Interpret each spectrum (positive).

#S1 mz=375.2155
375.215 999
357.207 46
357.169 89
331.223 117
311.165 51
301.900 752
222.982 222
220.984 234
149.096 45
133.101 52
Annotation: Small ions: 149.096 C10H13O+. No formula scored well. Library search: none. tR 532 s.

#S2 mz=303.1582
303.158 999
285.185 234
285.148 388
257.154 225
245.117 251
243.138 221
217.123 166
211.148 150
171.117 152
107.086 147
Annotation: Small ions: 171.117 C13H15+, 107.086 C8H11+. No formula scored well. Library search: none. tR 532 s.

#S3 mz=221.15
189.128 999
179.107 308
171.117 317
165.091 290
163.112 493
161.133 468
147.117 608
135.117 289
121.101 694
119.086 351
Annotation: No formula scored well. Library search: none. tR 534 s.

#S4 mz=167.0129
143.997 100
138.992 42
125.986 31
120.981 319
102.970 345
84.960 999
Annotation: Reads as inorganic or metal-containing ion. Estimated probability 0.80. tR 535 s.

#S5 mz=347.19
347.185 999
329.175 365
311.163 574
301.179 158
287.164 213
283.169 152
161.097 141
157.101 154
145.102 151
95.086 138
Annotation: Likely calcium adduct ion: CaC16H34NO2Cl+. Estimated probability 0.64. tR 538 s.

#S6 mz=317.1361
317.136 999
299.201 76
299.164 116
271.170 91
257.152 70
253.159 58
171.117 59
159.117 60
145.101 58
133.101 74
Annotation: Small ions: 171.117 C13H15+, 159.117 C12H15+. No formula scored well. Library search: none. tR 539 s.

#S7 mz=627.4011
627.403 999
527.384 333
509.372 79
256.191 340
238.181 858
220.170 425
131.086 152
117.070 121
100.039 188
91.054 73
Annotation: Small ions: 131.086 C10H11+, 117.070 C9H9+, 100.039 C4H6NO2+, 91.054 C7H7+. No formula scored well. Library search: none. tR 539 s.

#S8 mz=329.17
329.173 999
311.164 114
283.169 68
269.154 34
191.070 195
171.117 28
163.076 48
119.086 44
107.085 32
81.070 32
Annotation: Small ions: 171.117 C13H15+, 119.086 C9H11+, 107.085 C8H11+, 81.070 C6H9+. No formula scored well. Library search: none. tR 541 s.

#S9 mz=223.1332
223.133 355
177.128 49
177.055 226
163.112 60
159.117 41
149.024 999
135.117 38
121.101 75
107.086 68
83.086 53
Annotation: Small ions: 163.112 C11H15O+, 121.101 C9H13+, 107.086 C8H11+, 83.086 C6H11+. No formula scored well. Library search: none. tR 543 s.

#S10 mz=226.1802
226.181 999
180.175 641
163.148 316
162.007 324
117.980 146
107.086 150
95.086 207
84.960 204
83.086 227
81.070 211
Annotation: Small ions: 163.148 C12H19+, 107.086 C8H11+, 95.086 C7H11+, 83.086 C6H11+, 81.070 C6H9+. No formula scored well. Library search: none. tR 544 s.

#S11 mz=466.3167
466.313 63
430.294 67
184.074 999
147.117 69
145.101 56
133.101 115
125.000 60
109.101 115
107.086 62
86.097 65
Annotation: Small ions: 147.117 C11H15+, 109.101 C8H13+, 107.086 C8H11+, 86.097 C5H12N+. No formula scored well. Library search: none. tR 545 s.

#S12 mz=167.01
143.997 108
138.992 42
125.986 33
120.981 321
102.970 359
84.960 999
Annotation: Likely calcium adduct ion: CaC3H8N2O2Na+. Estimated probability 0.86. tR 546 s.

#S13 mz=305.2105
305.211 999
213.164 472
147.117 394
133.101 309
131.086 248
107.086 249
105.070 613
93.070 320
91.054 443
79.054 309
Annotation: Small ions: 147.117 C11H15+, 131.086 C10H11+, 107.086 C8H11+, 105.070 C8H9+, 93.070 C7H9+, 91.054 C7H7+, 79.054 C6H7+. No formula scored well. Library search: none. tR 548 s.

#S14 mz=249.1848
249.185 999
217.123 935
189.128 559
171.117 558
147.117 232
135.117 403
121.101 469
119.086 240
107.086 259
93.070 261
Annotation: Small ions: 147.117 C11H15+, 135.117 C10H15+, 121.101 C9H13+, 119.086 C9H11+, 107.086 C8H11+, 93.070 C7H9+. No formula scored well. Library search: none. tR 550 s.

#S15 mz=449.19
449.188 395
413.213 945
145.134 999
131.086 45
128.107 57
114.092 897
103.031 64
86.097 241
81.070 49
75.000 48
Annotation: Small ions: 145.134 C7H17N2O+, 128.107 C7H14NO+, 114.092 C6H12NO+, 86.097 C5H12N+. No formula scored well. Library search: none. tR 552 s.

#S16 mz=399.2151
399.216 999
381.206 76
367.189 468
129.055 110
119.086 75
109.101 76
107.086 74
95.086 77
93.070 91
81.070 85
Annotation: Small ions: 129.055 C6H9O3+, 119.086 C9H11+, 109.101 C8H13+, 107.086 C8H11+, 95.086 C7H11+, 93.070 C7H9+, 81.070 C6H9+. No formula scored well. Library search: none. tR 555 s.

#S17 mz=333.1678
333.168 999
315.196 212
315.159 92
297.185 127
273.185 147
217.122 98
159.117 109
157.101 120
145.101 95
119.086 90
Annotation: Small ions: 159.117 C12H15+, 119.086 C9H11+. No formula scored well. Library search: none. tR 555 s.

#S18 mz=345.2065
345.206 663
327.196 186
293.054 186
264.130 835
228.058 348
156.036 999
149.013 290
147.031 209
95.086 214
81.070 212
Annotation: Small ions: 95.086 C7H11+, 81.070 C6H9+. No formula scored well. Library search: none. tR 556 s.

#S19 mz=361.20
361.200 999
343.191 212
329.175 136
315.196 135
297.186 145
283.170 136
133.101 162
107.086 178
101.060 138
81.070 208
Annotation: Small ions: 107.086 C8H11+, 101.060 C5H9O2+, 81.070 C6H9+. No formula scored well. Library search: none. tR 556 s.

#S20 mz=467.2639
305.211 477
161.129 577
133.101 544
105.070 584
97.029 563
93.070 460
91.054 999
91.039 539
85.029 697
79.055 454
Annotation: Small ions: 161.129 C7H17N2O2+, 105.070 C8H9+, 97.029 C5H5O2+, 93.070 C7H9+, 91.054 C7H7+, 91.039 C3H7O3+, 85.029 C4H5O2+, 79.055 C6H7+. No formula scored well. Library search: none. tR 558 s.

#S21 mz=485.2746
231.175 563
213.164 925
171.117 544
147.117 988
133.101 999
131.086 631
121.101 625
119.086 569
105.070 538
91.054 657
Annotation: Small ions: 171.117 C13H15+, 147.117 C11H15+, 131.086 C10H11+, 121.101 C9H13+, 119.086 C9H11+, 105.070 C8H9+, 91.054 C7H7+. No formula scored well. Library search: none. tR 559 s.

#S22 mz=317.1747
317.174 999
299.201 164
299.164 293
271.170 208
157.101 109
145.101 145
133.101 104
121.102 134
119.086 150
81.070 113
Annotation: Small ions: 121.102 C9H13+, 119.086 C9H11+, 81.070 C6H9+. No formula scored well. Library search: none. tR 560 s.

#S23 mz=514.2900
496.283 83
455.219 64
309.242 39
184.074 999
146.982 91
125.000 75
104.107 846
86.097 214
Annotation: Small ions: 104.107 C5H14NO+, 86.097 C5H12N+. No formula scored well. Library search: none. tR 564 s.

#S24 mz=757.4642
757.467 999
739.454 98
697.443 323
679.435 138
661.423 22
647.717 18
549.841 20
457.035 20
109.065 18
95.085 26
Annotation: Small ions: 109.065 C7H9O+, 95.085 C7H11+. No formula scored well. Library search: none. tR 565 s.

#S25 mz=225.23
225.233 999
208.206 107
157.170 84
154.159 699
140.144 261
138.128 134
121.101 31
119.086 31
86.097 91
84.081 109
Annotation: No formula scored well. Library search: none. tR 566 s.

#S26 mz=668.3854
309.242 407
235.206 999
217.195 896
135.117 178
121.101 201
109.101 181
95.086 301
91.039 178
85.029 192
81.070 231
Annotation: Small ions: 135.117 C10H15+, 121.101 C9H13+, 109.101 C8H13+, 95.086 C7H11+, 91.039 C3H7O3+, 85.029 C4H5O2+, 81.070 C6H9+. No formula scored well. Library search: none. tR 566 s.

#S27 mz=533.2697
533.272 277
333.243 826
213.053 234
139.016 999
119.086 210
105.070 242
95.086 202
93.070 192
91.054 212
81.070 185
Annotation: Small ions: 119.086 C9H11+, 105.070 C8H9+, 95.086 C7H11+, 93.070 C7H9+, 91.054 C7H7+, 81.070 C6H9+. No formula scored well. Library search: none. tR 570 s.

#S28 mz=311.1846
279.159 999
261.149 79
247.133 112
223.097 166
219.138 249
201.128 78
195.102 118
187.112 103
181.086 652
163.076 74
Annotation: No formula scored well. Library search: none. tR 572 s.

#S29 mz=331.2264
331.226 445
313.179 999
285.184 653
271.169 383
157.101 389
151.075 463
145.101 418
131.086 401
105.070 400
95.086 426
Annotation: Small ions: 131.086 C10H11+, 105.070 C8H9+, 95.086 C7H11+. No formula scored well. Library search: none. tR 572 s.

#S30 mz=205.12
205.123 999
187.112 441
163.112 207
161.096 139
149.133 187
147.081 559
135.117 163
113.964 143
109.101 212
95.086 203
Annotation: Small ions: 163.112 C11H15O+, 149.133 C11H17+, 135.117 C10H15+, 109.101 C8H13+, 95.086 C7H11+. No formula scored well. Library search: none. tR 574 s.

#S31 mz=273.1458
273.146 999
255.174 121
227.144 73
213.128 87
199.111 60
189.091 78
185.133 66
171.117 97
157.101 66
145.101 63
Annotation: No formula scored well. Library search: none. tR 575 s.

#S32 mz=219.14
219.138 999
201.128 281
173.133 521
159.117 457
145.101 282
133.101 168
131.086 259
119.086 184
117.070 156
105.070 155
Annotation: Small ions: 173.133 C13H17+, 159.117 C12H15+, 131.086 C10H11+, 119.086 C9H11+, 117.070 C9H9+. No formula scored well. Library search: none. tR 576 s.

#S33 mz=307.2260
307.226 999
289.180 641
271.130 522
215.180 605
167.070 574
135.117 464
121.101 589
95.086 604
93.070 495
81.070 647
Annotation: Small ions: 135.117 C10H15+, 121.101 C9H13+, 95.086 C7H11+, 93.070 C7H9+, 81.070 C6H9+. No formula scored well. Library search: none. tR 577 s.

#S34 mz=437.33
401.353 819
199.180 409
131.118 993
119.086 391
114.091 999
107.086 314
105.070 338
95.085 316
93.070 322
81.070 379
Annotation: Small ions: 131.118 C6H15N2O+, 119.086 C9H11+, 114.091 C6H12NO+, 107.086 C8H11+, 105.070 C8H9+, 95.085 C7H11+, 93.070 C7H9+, 81.070 C6H9+. No formula scored well. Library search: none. tR 578 s.

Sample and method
Source given for the study: environmental samples
Instrument: Q Exactive
Sample metadata: extract: PPL solid-phase extraction, methanol elution; material: seawater dissolved organic matter; method: C18 reverse phase, positive ESI, Q Exactive; latitude and longitude as deposited: 34.85 N, 121.43 W
Study: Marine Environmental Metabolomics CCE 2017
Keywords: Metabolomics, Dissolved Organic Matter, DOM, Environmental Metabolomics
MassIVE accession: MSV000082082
